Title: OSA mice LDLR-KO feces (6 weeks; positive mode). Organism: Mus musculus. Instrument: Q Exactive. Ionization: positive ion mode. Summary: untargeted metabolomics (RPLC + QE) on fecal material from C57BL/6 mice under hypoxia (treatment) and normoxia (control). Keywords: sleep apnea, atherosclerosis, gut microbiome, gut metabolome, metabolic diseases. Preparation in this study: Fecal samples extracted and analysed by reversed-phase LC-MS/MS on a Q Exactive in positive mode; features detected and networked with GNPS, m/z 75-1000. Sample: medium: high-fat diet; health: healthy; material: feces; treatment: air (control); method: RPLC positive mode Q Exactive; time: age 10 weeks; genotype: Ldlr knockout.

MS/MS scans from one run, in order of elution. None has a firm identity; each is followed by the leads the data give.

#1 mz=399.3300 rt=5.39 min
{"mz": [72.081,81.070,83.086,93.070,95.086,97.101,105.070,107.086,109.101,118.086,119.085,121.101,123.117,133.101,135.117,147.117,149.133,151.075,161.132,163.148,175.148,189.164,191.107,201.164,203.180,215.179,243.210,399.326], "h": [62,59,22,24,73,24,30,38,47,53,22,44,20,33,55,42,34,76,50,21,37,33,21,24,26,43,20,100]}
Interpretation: Tentative composition C27H43O2+. Confidence 0.72.
Peak assignments: 81.070 = C6H9+; 83.086 = C6H11+; 93.070 = C7H9+; 95.086 = C7H11+; 97.101 = C7H13+; 105.070 = C8H9+; 107.086 = C8H11+; 109.101 = C8H13+; 119.085 = C9H11+; 123.117 = C9H15+; 133.101 = C10H13+; 135.117 = C10H15+; 147.117 = C11H15+; 149.133 = C11H17+; 151.075 = C9H11O2+; 161.132 = C12H17+; 163.148 = C12H19+; 175.148 = C13H19+; 189.164 = C14H21+; 191.107 = C12H15O2+; 201.164 = C15H21+; 203.180 = C15H23+; 215.179 = C16H23+; 243.210 = C18H27+; 399.326 = C27H43O2+ precursor

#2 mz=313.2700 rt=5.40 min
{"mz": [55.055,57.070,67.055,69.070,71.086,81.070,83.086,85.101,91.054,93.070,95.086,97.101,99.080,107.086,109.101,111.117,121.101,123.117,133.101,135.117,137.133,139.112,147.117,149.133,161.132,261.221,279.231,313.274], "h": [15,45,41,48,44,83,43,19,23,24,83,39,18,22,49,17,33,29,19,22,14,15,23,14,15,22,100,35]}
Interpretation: C19H37O3+; most likely C19H36O3 as [M+H]+. No structure assigned. Confidence 0.76.
Peak assignments: 55.055 = C4H7+; 57.070 = C4H9+; 67.055 = C5H7+; 69.070 = C5H9+; 71.086 = C5H11+; 81.070 = C6H9+; 83.086 = C6H11+; 85.101 = C6H13+; 91.054 = C7H7+; 93.070 = C7H9+; 95.086 = C7H11+; 97.101 = C7H13+; 99.080 = C6H11O+; 107.086 = C8H11+; 109.101 = C8H13+; 111.117 = C8H15+; 123.117 = C9H15+; 133.101 = C10H13+; 135.117 = C10H15+; 137.133 = C10H17+; 139.112 = C9H15O+; 147.117 = C11H15+; 149.133 = C11H17+; 161.132 = C12H17+; 261.221 = C18H29O+; 279.231 = C18H31O2+; 313.274 = C19H37O3+ precursor

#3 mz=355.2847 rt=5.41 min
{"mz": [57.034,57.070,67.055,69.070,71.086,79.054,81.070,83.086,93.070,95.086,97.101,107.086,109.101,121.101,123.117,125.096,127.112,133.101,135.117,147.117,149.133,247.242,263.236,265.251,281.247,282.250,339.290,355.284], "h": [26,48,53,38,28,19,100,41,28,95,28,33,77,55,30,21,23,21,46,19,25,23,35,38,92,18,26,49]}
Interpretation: Tentative composition C21H39O4+. This scan alone may not settle the call. Confidence 0.80.
Peak assignments: 57.034 = C3H5O+; 57.070 = C4H9+; 67.055 = C5H7+; 69.070 = C5H9+; 71.086 = C5H11+; 79.054 = C6H7+; 81.070 = C6H9+; 83.086 = C6H11+; 93.070 = C7H9+; 95.086 = C7H11+; 97.101 = C7H13+; 107.086 = C8H11+; 109.101 = C8H13+; 123.117 = C9H15+; 125.096 = C8H13O+; 127.112 = C8H15O+; 133.101 = C10H13+; 135.117 = C10H15+; 147.117 = C11H15+; 149.133 = C11H17+; 247.242 = C18H31+; 263.236 = C18H31O+; 265.251 = C18H33O+; 281.247 = C18H33O2+; 355.284 = C21H39O4+ precursor
